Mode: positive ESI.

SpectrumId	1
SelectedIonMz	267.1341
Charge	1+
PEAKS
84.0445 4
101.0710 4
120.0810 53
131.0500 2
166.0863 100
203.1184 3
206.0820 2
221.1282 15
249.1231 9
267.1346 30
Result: Losses from the precursor: CH2O2 to 221.1282. Assigned ions: 249.1231 C13H17N2O3+, 221.1282 C12H17N2O2+, 166.0863 C9H12NO2+, 120.0810 C8H10N+. Likely H-Thr-Phe-OH, CC(O)C(N)C(=O)NC(Cc1ccccc1)C(=O)O or a close isomer (C13H18N2O4, [M+H]+). Likely class: Carboxylic acids and derivatives.
Candidates for C13H18N2O4 [M+H]+, with the chance of each: H-Thr-Phe-OH, CC(O)C(N)C(=O)NC(Cc1ccccc1)C(=O)O 86%; other 14%

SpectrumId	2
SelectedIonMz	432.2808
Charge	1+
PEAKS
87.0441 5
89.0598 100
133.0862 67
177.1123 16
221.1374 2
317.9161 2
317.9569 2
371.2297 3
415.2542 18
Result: Losses from the precursor: NH3 to 415.2542. Main product ions: 415.2542 C18H39O10+, 177.1123 C8H17O4+, 133.0862 C6H13O3+, 89.0598 C4H9O2+, 87.0441 C4H7O2+. [M+NH4]+ of C18H38O10, probably Nonaethylene glycol, OCCOCCOCCOCCOCCOCCOCCOCCOCCO. Likely class: Organooxygen compounds.
Candidates for C18H38O10 [M+NH4]+, with the chance of each: Nonaethylene glycol, OCCOCCOCCOCCOCCOCCOCCOCCOCCO 88%; other 12%

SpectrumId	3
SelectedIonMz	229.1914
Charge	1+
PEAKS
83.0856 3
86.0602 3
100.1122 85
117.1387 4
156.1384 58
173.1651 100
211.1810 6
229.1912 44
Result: Assigned ions: 173.1651 C9H21N2O+, 156.1384 C9H18NO+, 100.1122 C6H14N+. [M+H]+ of C12H24N2O2, probably N-[6-(propanoylamino)hexyl]propanamide, CCC(=O)NCCCCCCNC(=O)CC. Likely class: Carboxylic acids and derivatives.
Candidates for C12H24N2O2 [M+H]+, with the chance of each: N-[6-(propanoylamino)hexyl]propanamide, CCC(=O)NCCCCCCNC(=O)CC 74%; other 26%

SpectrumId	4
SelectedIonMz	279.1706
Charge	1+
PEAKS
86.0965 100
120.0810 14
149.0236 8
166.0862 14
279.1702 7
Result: Tentatively H-Leu-Phe-OH, CC(C)CC(N)C(=O)NC(Cc1ccccc1)C(=O)O or a related isomer (C15H22N2O3, [M+H]+). Likely class: Carboxylic acids and derivatives.
Candidates for C15H22N2O3 [M+H]+, with the chance of each: H-Leu-Phe-OH, CC(C)CC(N)C(=O)NC(Cc1ccccc1)C(=O)O 52%; H-Ile-Phe, CCC(C)C(N)C(=O)NC(Cc1ccccc1)C(=O)O 6%; other 42%

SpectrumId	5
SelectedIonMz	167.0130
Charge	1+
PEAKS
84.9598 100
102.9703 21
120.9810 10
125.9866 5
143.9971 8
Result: Reads as inorganic or metal-containing ion.

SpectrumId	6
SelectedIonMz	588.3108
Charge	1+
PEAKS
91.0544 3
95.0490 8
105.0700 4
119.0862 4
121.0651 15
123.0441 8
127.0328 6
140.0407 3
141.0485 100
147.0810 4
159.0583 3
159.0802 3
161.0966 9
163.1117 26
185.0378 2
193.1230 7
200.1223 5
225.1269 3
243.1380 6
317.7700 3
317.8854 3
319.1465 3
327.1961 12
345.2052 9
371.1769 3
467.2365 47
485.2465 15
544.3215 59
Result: Losses from the precursor: CO2 to 544.3215. Small ions: 163.1117 C11H15O+, 121.0651 C8H9O+, 95.0490 C6H7O+. Ranked ion formulas (unconfirmed): C31H46N3O6S+, score 0.12. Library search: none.

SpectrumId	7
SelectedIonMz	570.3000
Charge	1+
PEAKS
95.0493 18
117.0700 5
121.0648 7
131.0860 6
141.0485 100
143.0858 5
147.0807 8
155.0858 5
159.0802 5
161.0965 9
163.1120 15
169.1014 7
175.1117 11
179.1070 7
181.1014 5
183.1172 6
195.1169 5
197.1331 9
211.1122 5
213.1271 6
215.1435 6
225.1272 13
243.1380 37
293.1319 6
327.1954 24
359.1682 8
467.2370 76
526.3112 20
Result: Losses from the precursor: CO2 to 526.3112. Small ions: 163.1120 C11H15O+, 121.0648 C8H9O+, 95.0493 C6H7O+. Ranked ion formulas (unconfirmed): C31H44N3O5S+, score 0.27. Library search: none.

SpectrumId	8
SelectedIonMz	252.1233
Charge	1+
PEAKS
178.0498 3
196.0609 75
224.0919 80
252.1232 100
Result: Losses from the precursor: C2H4 to 224.0919, C4H8 to 196.0609. [M+H]+ of C13H17NO4, probably CCOC(=O)c1cc(C(=O)OCC)c(C)nc1C. Likely class: Pyridines and derivatives.
Candidates for C13H17NO4 [M+H]+, with the chance of each: CCOC(=O)c1cc(C(=O)OCC)c(C)nc1C 73%; diethyl 2-ethylpyridine-3,5-dicarboxylate, CCOC(=O)c1cnc(CC)c(C(=O)OCC)c1 8%; other 19%

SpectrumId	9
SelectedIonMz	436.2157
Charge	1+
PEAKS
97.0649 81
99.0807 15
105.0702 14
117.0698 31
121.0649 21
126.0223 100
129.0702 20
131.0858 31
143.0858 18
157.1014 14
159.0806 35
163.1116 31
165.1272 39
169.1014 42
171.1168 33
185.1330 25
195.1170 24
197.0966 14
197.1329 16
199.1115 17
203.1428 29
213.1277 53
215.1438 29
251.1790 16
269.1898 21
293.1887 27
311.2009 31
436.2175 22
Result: Small ions: 169.1014 C13H13+, 165.1272 C11H17O+, 97.0649 C6H9O+. Ranked ion formulas (unconfirmed): C23H34NO5S+, score 0.76. The first would be C23H33NO5S as [M+H]+. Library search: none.

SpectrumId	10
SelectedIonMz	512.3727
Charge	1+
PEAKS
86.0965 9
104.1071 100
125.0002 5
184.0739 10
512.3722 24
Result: Peaks explained: 184.0739 C5H15NO4P+, 104.1071 C5H14NO+, 86.0965 C5H12N+. Tentatively 1-O-(2-methoxyhexadecyl)-glycerol-3-phosphocholine, CCCCCCCCCCCCCCC(COCC(O)COP(=O)([O-])OCC[N+](C)(C)C)OC or a related isomer (C25H54NO7P, [M+H]+). Likely class: Glycerophospholipids.
Candidates for C25H54NO7P [M+H]+, with the chance of each: 1-O-(2-methoxyhexadecyl)-glycerol-3-phosphocholine, CCCCCCCCCCCCCCC(COCC(O)COP(=O)([O-])OCC[N+](C)(C)C)OC 29%; other 71%

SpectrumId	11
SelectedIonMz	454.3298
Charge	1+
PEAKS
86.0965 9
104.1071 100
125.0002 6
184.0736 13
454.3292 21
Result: Likely the lipid LPC O-14:0 (C22H48NO6P, [M+H]+).

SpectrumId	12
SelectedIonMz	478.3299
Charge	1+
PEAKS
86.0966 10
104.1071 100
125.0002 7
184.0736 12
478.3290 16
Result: Fragment formulas: 184.0736 C5H15NO4P+, 104.1071 C5H14NO+. Likely the lipid LPC O-16:2 (C24H48NO6P, [M+H]+).

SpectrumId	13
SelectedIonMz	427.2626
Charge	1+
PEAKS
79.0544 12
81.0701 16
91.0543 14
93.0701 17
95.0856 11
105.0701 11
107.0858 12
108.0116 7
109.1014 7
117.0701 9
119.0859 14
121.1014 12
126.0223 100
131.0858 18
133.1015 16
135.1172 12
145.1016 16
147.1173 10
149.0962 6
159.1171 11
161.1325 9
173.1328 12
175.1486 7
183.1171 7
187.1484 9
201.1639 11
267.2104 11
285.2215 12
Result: Tentative composition C22H39N2O4S+. This ion alone may not settle the call.

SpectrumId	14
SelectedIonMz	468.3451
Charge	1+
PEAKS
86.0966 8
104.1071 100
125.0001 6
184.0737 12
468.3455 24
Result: Assigned ions: 184.0737 C5H15NO4P+, 125.0001 C2H6O4P+, 104.1071 C5H14NO+, 86.0966 C5H12N+. Likely the lipid LPC O-15:0 (C23H50NO6P, [M+H]+).

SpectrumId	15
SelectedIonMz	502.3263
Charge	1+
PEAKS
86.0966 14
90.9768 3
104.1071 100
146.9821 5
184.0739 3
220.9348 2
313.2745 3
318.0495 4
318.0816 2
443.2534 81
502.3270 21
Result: Losses from the precursor: C3H9N to 443.2534. Fragments: 443.2534 C21H41NaO6P+, 104.1071 C5H14NO+. Ion C24H50NNaO6P+, likely [M+Na]+ of C24H50NO6P; structure open. Likely class: Glycerophospholipids.

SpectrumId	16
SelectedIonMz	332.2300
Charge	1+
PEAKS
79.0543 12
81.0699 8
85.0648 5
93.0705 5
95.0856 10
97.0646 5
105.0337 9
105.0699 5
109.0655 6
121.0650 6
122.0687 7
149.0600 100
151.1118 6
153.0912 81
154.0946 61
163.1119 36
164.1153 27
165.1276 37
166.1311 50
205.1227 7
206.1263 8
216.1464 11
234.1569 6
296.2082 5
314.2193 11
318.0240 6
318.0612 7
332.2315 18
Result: Losses from the precursor: H2O to 314.2193. Composition C21H31O3+; not identified further. What was isolated is the M+1 isotope of that ion.

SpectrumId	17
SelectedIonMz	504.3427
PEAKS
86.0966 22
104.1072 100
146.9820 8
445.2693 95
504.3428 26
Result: Losses from the precursor: C3H9N to 445.2693. Fragments: 445.2693 C21H43NaO6P+, 104.1072 C5H14NO+. Tentatively the lipid LPC O-16:0 (C24H52NO6P, [M+Na]+).

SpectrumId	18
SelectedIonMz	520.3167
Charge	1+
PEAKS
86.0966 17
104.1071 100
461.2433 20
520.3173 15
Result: Losses from the precursor: C3H9N to 461.2433. Likely the lipid LPC O-16:0 (C24H52NO6P, [M+K]+). This ion alone may not settle the call.

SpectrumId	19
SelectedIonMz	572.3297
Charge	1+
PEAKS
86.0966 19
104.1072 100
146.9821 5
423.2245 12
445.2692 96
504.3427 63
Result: Small ions: 104.1072 C5H14NO+, 86.0966 C5H12N+. No confident formula. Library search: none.

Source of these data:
MS platform: Q Exactive
Preparation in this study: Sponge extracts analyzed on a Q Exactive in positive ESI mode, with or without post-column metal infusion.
Material: sponge extract
Method: positive mode, no metal infusion
Project: 06102022 QE pos-mode
Tags: sponge, metal, halogen
Repository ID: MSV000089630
